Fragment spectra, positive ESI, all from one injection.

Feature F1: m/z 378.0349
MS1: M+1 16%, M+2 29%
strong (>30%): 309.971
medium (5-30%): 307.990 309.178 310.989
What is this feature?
Likely inorganic or metal-containing ion. This scan alone may not settle the call. It comes off at 216 s. Energy setting: 35.

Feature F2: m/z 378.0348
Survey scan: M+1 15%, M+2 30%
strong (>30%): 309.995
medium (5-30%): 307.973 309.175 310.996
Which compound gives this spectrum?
Likely inorganic or metal-containing ion. This scan alone may not settle the call. It comes off at 210 s. Energy setting: 35.

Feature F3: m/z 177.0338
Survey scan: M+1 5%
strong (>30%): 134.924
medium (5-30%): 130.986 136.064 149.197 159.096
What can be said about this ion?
Likely inorganic or metal-containing ion. This scan alone may not settle the call. It comes off at 211 s. Energy setting: 35.

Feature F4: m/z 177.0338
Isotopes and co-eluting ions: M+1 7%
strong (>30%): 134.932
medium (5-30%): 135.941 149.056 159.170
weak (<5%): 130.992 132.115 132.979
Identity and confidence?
Likely inorganic or metal-containing ion. This scan alone may not settle the call. It comes off at 213 s. Energy setting: 35.

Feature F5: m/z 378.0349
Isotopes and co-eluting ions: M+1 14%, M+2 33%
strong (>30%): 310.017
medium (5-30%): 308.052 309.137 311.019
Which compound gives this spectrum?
Likely inorganic or metal-containing ion. This scan alone may not settle the call. It comes off at 212 s. Energy setting: 35.

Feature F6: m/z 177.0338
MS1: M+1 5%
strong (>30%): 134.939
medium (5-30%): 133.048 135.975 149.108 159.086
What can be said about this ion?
Likely inorganic or metal-containing ion. This scan alone may not settle the call. It comes off at 215 s. Energy setting: 35.

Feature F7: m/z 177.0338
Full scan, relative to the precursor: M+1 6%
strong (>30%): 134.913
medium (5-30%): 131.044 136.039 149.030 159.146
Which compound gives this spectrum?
Likely inorganic or metal-containing ion. This scan alone may not settle the call. It comes off at 209 s. Energy setting: 35.

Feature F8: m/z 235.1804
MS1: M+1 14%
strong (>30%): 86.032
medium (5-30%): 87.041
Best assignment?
Ion formula probably C14H23N2O+. Some main peaks are unassigned, so the spectrum may be mixed. It comes off at 213 s. Energy setting: 35.

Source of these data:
Listed for the study as a whole: Jatropha curcas, blank sample
MS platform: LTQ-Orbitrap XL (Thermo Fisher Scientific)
Run details: tissue: fruit; isolate: KDRI2022_SE15_JC0004; organism: Jatropha curcas
Study: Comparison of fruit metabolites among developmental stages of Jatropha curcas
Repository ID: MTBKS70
